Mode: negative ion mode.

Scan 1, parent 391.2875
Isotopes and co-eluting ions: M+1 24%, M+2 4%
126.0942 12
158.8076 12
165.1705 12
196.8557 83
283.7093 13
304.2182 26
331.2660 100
Best ion formula, uncertain: C21H43O4S-. A better scan would help confirm this. Some main peaks are unassigned, so the spectrum may be mixed. RT = 11.3 min Collision energy 30.

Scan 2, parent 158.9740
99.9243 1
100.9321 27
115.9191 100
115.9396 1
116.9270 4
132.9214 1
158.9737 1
Likely inorganic or metal-containing ion. RT = 11.4 min Collision energy 30.

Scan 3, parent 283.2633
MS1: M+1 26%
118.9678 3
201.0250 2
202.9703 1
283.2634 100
The ion is C18H35O2-. RT = 11.4 min Collision energy 30.

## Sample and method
Mass spectrometer: Thermo Q Exactive Plus Orbitrap
This injection: method: CSH, negative mode; run type: pooled QC; material: Jejunum
Title: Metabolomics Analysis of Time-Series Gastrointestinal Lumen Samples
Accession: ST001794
